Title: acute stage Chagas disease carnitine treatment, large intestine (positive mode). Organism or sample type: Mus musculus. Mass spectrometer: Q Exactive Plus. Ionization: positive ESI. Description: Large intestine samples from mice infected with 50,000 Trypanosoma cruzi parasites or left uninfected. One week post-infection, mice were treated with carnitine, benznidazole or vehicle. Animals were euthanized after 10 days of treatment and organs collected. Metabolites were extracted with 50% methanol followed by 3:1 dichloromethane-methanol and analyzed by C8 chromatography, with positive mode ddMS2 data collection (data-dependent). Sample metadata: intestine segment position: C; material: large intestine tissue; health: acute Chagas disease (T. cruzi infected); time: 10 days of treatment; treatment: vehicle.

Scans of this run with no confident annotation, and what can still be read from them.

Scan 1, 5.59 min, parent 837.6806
67.0548 14 C5H7+
69.0704 15 C5H9+
71.0735 18
71.0861 9 C5H11+
81.0704 18 C6H9+
83.0860 11 C6H11+
86.0968 100 C5H12N+
95.0859 15 C7H11+
120.9662 10
124.9998 10
146.9816 67 C2H5NaO4P+
184.0732 43
207.9980 32 C3H8NNaO6P+
653.5377 16
768.5873 11
777.5527 9
778.6122 17 C44H86NNaO6P+ (loss of C3H9N)
837.6862 9 precursor
Which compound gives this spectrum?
Likely the lipid SM 42:1;O2 (C47H95N2O6P, [M+Na]+). This ion alone may not settle the call. (p = 0.75)

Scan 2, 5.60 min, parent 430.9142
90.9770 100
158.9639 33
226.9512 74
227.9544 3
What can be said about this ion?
Reads as inorganic or metal-containing ion. (p = 0.80)

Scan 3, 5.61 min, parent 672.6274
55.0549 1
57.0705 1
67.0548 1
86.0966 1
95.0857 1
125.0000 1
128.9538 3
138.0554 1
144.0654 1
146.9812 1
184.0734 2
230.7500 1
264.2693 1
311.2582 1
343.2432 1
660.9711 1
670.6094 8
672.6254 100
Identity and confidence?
Ion formula probably C42H83NNaO3+. A better scan would help confirm this.

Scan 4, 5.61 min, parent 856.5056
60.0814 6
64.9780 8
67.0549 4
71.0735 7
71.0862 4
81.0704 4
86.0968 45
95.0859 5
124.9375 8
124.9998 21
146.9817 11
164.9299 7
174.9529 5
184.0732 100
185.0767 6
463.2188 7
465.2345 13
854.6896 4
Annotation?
Small ions: 95.0859 C7H11+, 86.0968 C5H12N+, 60.0814 C3H10N+. Formula: undetermined. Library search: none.

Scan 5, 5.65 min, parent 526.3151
57.0706 38 C4H9+
60.0450 35 C2H6NO+
71.0861 23 C5H11+
86.0968 55 C5H12N+
88.0397 80 C3H6NO2+
98.9845 47 H4O4P+
104.1073 100 C5H14NO+
106.0501 34 C3H8NO3+
124.9998 32 C2H6O4P+
155.0103 29 C3H8O5P+
184.0732 98 C5H15NO4P+
184.8888 80
252.8759 25
320.8629 28
341.3041 89
342.3078 22
421.2708 22 C21H42O6P+
524.3708 22
What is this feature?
Tentatively the lipid LPS 18:0 (C24H48NO9P, [M+H]+). (p = 0.65)

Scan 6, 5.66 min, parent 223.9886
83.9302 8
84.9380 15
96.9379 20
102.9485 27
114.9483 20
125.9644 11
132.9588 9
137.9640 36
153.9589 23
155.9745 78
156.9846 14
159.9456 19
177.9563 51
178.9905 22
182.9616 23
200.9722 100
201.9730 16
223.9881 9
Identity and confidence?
Reads as inorganic or metal-containing ion. (p = 0.80)

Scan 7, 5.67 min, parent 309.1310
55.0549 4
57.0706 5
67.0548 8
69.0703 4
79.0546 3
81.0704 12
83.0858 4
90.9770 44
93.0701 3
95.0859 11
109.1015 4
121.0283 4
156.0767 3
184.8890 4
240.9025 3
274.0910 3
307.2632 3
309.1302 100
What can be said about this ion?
Ion formula probably C11H21N2O8+. The call may need more than this one scan.

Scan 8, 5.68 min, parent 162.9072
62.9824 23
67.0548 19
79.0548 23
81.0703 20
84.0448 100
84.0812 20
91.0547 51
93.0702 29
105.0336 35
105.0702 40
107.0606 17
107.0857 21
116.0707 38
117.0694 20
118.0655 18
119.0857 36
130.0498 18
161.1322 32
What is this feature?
Formula: undetermined. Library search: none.

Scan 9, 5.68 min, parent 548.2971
57.0706 35 C4H9+
71.0861 24 C5H11+
86.0969 26 C5H12N+
90.9770 28
95.0859 20 C7H11+
104.1073 100 C5H14NO+
120.9663 30
184.0735 18
207.9981 51 C3H8NNaO6P+
226.9514 16
264.2679 20 C16H35NNa+
341.3046 41 C21H41O3+
443.2522 32
461.2633 90
462.2677 19
487.2794 24 C23H45NaO7P+ (loss of CH3NO2)
546.3541 17
548.2952 85 precursor
What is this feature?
Likely the lipid LPS 18:0 (C24H48NO9P, [M+Na]+). (p = 0.83)

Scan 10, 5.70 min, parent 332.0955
57.0706 33 C4H9+
58.0658 12 C3H8N+
67.0549 22 C5H7+
69.0704 13 C5H9+
71.0861 22 C5H11+
81.0704 25 C6H9+
85.1016 10 C6H13+
88.0220 30
91.0546 51 C7H7+
93.0703 17 C7H9+
95.0858 31 C7H11+
109.1012 13 C8H13+
116.0530 20
313.2736 15
314.0841 76 C11H17NNaO8+ (loss of H2O)
315.0871 10
330.2496 13
332.0945 100 precursor
Identity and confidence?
C11H19NNaO9+; most likely C11H19NO9 as [M+Na]+. No structure assigned. Class: Organooxygen compounds. (p = 0.72).
Structure candidates for C11H19NO9 [M+Na]+, most likely first: 0.24 N-acetylneuraminate, CC(=O)NC1C(O)CC(O)(C(=O)O)OC1C(O)C(O)CO; 0.12 Aceneuramic acid, CC(=O)NC(C(O)CC(=O)C(=O)O)C(O)C(O)C(O)CO; 0.06 CC(=O)NC1C(O)CC(O)(C(=O)O)OC(C(O)CO)C1O; 0.06 CC(=O)NC(O)(CC(=O)C(=O)O)CC(O)C(O)C(O)CO; 0.52 other

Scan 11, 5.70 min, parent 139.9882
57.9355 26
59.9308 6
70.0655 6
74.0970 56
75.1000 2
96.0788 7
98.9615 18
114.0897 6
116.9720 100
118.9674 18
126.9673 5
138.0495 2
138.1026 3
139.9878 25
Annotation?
Reads as inorganic or metal-containing ion. (p = 0.80)

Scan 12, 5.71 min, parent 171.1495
55.0550 19 C4H7+
56.0501 7 C3H6N+
69.0704 10 C5H9+
70.0657 30 C4H8N+
72.0449 52 C3H6NO+ (loss of C6H13N)
81.0702 6 C6H9+ (loss of C3H10N2O)
83.0860 15 C6H11+ (loss of C3H8N2O)
84.0449 100 C4H6NO+ (loss of C5H13N)
84.0812 8 C5H10N+ (loss of C4H9NO)
86.0968 16 C5H12N+ (loss of C4H7NO)
89.0714 46 C3H9N2O+ (loss of C6H10)
92.0498 22 C6H6N+ (loss of C3H13NO)
93.0577 26 C6H7N+•
102.0553 9
124.0757 6
126.0913 6 C7H12NO+ (loss of C2H7N)
130.0499 81
171.1490 56 precursor
Which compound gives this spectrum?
Ion formula probably C9H19N2O+. (p = 0.57)

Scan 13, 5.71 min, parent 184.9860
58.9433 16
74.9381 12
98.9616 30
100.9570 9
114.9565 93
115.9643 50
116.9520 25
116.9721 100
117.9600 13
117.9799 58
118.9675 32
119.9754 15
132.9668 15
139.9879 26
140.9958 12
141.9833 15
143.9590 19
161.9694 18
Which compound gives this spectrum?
Reads as inorganic or metal-containing ion. (p = 0.80)

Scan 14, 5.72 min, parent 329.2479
57.0706 26 C4H9+
67.0548 39 C5H7+
72.0814 77
79.0547 21 C6H7+
81.0704 41 C6H9+
88.0219 54
91.0548 29 C7H7+
93.0702 35 C7H9+
95.0858 33 C7H11+
105.0701 25 C8H9+
107.0858 22 C8H11+
116.0530 49
119.0858 24 C9H11+
121.1012 21 C9H13+
131.0856 32 C10H11+
133.1014 27 C10H13+
283.2621 21
329.2464 100 precursor
Identity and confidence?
Ion formula C22H33O2+; adduct and structure open. (p = 1.00)

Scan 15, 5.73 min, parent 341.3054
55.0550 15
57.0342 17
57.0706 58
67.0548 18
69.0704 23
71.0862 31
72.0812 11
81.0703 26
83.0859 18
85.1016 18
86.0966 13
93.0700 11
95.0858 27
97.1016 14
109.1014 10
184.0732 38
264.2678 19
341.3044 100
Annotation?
Small ions: 109.1014 C8H13+, 97.1016 C7H13+, 95.0858 C7H11+, 93.0700 C7H9+, 86.0966 C5H12N+, 85.1016 C6H13+, 83.0859 C6H11+, 81.0703 C6H9+, 72.0812 C4H10N+, 71.0862 C5H11+, 69.0704 C5H9+, 67.0548 C5H7+, 57.0706 C4H9+, 57.0342 C3H5O+, 55.0550 C4H7+. Formula: undetermined. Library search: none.
